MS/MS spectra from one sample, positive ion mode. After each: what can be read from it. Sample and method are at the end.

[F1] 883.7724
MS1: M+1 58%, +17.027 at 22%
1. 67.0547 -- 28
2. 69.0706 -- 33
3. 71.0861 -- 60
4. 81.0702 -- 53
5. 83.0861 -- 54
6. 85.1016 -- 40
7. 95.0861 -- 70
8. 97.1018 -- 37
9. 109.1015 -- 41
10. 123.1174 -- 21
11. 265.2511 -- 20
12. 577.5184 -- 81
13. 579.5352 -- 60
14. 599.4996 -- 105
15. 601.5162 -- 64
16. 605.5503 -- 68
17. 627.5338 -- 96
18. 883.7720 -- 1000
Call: The ion is C55H104NaO6+. Class: Glycerolipids. Confidence 0.96. Retention time: 15.0 min.

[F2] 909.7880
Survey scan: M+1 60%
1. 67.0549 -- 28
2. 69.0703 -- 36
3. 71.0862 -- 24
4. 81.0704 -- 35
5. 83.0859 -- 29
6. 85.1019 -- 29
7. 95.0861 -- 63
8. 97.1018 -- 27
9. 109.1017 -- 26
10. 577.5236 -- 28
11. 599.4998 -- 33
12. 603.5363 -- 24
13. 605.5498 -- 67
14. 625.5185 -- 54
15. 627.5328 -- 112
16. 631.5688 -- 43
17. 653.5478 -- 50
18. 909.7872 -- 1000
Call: Likely formula C57H106O6 ([M+Na]+, ion C57H106NaO6+). Class: Glycerolipids. Confidence 0.86. Retention time: 15.0 min.

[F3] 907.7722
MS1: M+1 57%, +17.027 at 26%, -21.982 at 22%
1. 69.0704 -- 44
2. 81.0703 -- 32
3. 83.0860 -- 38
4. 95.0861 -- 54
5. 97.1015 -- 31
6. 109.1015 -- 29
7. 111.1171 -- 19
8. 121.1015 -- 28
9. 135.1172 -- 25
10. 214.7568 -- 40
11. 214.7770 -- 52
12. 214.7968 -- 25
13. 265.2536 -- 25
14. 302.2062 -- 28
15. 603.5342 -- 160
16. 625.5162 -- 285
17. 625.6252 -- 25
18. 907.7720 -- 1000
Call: Tentative composition C57H104NaO6+. Confidence 0.87. Retention time: 14.6 min.

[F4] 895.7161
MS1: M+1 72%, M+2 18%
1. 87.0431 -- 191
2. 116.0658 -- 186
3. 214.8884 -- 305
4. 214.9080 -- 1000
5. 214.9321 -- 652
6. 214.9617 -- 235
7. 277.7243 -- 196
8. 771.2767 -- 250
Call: Tentative composition C55H100KO6+. Another ion of the same compound would help confirm this. Some main peaks are unassigned, so the spectrum may be mixed. Retention time: 14.4 min.

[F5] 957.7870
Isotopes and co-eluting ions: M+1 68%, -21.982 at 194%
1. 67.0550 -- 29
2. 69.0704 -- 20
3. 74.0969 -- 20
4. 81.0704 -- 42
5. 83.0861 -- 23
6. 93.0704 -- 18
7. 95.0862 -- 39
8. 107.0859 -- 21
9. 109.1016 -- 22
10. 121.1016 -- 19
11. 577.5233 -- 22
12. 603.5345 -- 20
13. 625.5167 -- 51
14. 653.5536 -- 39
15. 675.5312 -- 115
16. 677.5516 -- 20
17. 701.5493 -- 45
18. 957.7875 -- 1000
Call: The ion is C61H106NaO6+. Class: Glycerolipids. Confidence 0.92. Retention time: 14.5 min.

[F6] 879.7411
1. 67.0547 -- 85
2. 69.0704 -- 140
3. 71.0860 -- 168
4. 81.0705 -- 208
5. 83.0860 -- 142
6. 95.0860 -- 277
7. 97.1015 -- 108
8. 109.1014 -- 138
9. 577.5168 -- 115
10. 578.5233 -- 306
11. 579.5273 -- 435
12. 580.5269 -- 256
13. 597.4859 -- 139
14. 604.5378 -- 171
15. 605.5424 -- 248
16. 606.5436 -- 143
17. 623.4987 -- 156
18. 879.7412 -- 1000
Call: The ion is C55H100NaO6+. Class: Glycerolipids. A better scan would help confirm this. Confidence 0.95. The spectrum may be mixed. Retention time: 14.6 min.

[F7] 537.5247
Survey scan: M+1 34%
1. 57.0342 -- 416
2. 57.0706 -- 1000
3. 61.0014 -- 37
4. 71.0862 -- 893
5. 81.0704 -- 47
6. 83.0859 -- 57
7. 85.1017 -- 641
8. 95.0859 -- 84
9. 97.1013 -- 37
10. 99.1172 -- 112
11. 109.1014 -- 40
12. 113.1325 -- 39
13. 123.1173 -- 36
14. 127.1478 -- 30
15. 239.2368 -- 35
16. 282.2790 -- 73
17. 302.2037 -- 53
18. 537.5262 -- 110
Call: Tentative composition C35H69O3+. Confidence 0.60. Retention time: 15.2 min.

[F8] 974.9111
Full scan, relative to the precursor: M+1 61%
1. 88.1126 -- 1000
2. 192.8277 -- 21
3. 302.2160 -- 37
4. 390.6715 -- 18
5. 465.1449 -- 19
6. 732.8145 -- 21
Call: Tentative composition C62H120NO6+. Confidence 0.72. Retention time: 15.1 min.

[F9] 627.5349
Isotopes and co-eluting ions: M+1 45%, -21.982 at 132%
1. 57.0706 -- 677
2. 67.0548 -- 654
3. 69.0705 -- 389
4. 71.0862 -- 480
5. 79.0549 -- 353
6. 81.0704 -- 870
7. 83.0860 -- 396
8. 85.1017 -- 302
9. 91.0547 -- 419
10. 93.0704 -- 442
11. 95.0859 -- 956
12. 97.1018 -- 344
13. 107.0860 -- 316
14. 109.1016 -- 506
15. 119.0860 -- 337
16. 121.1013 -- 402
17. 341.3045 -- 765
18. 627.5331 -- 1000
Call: By mass alone: 109.1016 C8H13+, 95.0859 C7H11+, 93.0704 C7H9+, 91.0547 C7H7+, 81.0704 C6H9+, 71.0862 C5H11+, 67.0548 C5H7+, 57.0706 C4H9+. Commonly read as 91.0547 (benzyl or tropylium), though other structures fit. Retention time: 14.6 min.

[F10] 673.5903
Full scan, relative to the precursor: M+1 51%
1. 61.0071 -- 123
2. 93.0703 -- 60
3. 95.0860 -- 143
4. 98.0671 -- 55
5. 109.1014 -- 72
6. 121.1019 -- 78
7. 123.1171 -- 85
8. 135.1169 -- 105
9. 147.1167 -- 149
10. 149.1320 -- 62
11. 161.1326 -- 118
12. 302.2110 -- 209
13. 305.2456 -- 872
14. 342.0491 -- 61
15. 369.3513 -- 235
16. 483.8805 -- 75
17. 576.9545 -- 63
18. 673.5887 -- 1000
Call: Likely formula C45H78O2 ([M+Na]+, ion C45H78NaO2+). Class: Steroids and steroid derivatives. Confidence 0.77. Retention time: 15.0 min.

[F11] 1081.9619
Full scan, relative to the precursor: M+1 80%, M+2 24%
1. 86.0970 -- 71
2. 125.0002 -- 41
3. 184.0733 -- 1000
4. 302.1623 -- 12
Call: Tentative composition C65H130N2O7P+. Confidence 0.71. Retention time: 14.9 min.

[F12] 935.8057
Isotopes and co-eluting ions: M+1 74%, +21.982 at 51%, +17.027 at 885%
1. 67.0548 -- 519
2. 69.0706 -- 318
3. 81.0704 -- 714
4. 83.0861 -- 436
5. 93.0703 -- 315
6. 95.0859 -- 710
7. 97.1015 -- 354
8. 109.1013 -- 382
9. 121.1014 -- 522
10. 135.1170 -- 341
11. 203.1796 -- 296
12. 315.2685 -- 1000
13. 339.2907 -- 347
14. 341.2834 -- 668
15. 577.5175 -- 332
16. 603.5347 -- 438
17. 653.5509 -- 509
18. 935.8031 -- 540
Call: By mass alone: 135.1170 C10H15+, 121.1014 C9H13+, 109.1013 C8H13+, 97.1015 C7H13+, 95.0859 C7H11+, 83.0861 C6H11+, 81.0704 C6H9+, 67.0548 C5H7+. Retention time: 14.5 min.

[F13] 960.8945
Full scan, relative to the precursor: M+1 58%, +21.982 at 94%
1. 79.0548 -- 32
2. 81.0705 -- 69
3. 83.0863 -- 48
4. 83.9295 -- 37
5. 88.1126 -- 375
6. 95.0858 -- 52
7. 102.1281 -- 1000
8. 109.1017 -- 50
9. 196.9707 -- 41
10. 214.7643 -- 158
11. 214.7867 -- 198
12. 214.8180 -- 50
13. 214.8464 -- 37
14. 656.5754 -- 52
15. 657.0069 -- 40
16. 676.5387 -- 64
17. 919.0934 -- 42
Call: By mass alone: 102.1281 C6H16N+, 95.0858 C7H11+, 88.1126 C5H14N+, 81.0705 C6H9+. Retention time: 14.9 min.

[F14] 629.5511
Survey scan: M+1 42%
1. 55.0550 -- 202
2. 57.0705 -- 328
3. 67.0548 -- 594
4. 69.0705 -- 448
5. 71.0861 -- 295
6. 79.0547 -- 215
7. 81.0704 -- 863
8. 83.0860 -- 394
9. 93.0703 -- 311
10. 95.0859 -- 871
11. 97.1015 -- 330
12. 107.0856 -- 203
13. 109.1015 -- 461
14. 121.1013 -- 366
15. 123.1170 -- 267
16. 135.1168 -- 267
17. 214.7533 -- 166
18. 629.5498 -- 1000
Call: Tentative composition C41H73O4+. Confidence 0.74. Retention time: 14.8 min.

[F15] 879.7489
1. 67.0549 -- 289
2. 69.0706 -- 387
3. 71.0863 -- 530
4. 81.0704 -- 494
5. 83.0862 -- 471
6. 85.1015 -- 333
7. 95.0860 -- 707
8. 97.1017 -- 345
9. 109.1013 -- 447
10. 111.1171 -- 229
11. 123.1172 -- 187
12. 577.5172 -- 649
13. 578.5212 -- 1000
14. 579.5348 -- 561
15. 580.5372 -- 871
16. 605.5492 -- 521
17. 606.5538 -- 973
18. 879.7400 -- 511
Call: By mass alone: 109.1013 C8H13+, 97.1017 C7H13+, 95.0860 C7H11+, 85.1015 C6H13+, 83.0862 C6H11+, 81.0704 C6H9+, 71.0863 C5H11+, 69.0706 C5H9+. The spectrum may be mixed. Retention time: 15.1 min.

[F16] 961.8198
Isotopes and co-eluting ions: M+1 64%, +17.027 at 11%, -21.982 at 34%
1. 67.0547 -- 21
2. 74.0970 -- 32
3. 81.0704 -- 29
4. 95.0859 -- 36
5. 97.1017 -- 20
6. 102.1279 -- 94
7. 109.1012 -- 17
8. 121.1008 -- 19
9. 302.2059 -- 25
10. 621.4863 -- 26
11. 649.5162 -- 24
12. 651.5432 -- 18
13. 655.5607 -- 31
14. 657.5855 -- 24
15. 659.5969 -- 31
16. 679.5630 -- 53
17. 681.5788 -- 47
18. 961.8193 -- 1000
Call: The ion is C61H110NaO6+. Another ion of the same compound would help confirm this. Retention time: 15.1 min.

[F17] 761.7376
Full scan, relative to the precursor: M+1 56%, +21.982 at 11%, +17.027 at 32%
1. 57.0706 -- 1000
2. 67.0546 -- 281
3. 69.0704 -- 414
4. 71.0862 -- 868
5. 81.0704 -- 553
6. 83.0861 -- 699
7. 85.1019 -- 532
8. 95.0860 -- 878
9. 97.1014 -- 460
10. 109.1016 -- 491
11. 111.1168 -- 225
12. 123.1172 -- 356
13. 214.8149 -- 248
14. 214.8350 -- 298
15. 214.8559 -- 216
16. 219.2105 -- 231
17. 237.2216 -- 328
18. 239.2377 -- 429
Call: Tentative composition C50H97O4+. Retention time: 14.6 min.

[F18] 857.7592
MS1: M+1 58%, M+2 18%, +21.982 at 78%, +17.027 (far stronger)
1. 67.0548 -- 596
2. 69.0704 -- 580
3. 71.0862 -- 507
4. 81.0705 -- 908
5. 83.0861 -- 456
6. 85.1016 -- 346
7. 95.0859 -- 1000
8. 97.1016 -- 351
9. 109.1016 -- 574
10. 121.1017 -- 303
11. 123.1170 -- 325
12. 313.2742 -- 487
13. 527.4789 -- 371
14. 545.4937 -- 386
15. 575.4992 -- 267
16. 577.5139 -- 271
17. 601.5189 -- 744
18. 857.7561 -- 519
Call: By mass alone: 109.1016 C8H13+, 97.1016 C7H13+, 95.0859 C7H11+, 83.0861 C6H11+, 81.0705 C6H9+, 71.0862 C5H11+, 69.0704 C5H9+, 67.0548 C5H7+. Retention time: 14.5 min.

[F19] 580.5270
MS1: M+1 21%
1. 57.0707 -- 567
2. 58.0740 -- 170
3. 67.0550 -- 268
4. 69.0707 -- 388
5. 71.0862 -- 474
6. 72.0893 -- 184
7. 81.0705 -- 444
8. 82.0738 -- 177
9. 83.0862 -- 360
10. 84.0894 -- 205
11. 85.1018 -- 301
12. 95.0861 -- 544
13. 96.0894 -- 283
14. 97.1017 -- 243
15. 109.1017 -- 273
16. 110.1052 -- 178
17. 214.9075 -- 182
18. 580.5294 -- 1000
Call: By mass alone: 109.1017 C8H13+, 95.0861 C7H11+, 85.1018 C6H13+, 83.0862 C6H11+, 81.0705 C6H9+, 71.0862 C5H11+, 69.0707 C5H9+, 57.0707 C4H9+. Retention time: 14.4 min.

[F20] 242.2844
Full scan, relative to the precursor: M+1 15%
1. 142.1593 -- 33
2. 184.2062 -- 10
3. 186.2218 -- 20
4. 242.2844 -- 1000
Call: [M]+ of C16H36N; probably Tetrabutylammonium, CCCC[N+](CCCC)(CCCC)CCCC or a near isomer. Class: Organonitrogen compounds. Confidence 0.88. Retention time: 15.1 min.
Chance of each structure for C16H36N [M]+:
  Tetrabutylammonium, CCCC[N+](CCCC)(CCCC)CCCC 0.48
  other 0.52

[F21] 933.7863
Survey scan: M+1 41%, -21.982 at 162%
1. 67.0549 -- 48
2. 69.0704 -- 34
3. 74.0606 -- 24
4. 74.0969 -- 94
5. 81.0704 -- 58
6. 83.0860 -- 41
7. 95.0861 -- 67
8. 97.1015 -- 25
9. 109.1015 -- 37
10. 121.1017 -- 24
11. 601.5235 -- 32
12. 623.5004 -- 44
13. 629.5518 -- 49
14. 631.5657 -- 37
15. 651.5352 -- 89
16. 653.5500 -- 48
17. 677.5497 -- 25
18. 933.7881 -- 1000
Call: The ion is C59H106NaO6+. Class: Glycerolipids. A better scan would help confirm this. Confidence 0.90. Retention time: 14.8 min.

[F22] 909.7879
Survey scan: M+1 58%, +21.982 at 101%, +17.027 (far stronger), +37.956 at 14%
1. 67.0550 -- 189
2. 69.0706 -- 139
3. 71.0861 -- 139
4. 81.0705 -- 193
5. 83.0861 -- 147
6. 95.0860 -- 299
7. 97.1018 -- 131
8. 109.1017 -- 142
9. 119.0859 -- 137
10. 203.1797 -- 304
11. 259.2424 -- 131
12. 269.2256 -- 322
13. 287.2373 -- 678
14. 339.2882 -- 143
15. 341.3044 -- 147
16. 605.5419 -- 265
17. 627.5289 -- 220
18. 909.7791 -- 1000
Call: By mass alone: 119.0859 C9H11+, 109.1017 C8H13+, 95.0860 C7H11+, 83.0861 C6H11+, 81.0705 C6H9+, 71.0861 C5H11+, 69.0706 C5H9+, 67.0550 C5H7+. Retention time: 14.6 min.

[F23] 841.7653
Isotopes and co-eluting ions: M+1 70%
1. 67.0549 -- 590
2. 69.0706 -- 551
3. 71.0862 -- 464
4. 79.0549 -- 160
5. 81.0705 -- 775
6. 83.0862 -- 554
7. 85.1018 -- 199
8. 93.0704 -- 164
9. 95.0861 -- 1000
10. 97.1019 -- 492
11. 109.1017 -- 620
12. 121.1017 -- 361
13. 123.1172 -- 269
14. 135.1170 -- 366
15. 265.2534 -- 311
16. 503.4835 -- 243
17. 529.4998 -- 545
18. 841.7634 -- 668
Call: Tentative composition C55H101O5+. Retention time: 14.7 min.

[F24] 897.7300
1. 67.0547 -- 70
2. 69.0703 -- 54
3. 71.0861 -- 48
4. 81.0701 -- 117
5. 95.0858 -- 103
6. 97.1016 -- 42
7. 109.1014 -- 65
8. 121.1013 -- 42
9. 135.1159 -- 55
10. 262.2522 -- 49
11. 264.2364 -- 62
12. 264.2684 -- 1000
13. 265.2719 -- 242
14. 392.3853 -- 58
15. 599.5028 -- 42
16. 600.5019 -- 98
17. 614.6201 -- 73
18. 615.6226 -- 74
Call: The ion is C55H102KO6+. Another ion of the same compound would help confirm this. Some main peaks are unassigned, so the spectrum may be mixed. The spectrum may be mixed. Retention time: 14.9 min.

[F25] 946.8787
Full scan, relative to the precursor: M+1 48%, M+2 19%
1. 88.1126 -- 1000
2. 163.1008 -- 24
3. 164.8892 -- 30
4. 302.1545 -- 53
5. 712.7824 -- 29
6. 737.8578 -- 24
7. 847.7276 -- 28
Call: Tentative composition C60H116NO6+. Confidence 0.72. Retention time: 14.7 min.

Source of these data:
Source: Mus musculus
Acquired on: Thermo Q Exactive HF-X Orbitrap
Study design: Mice carrying the p53 K316P mutation, which shifts p53 toward the cytoplasm, show higher liver lipid levels. Liver lipidomics compared four wild type and four K316P mutant mice to probe the mechanism.
Preparation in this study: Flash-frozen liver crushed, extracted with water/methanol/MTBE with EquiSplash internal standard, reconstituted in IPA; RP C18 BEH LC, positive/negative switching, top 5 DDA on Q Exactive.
Method: reversed phase C18 lipidomics, positive/negative switching
Material: liver
Genotype: p53 K316P mutant
Strain: C57BL/6J
Extract: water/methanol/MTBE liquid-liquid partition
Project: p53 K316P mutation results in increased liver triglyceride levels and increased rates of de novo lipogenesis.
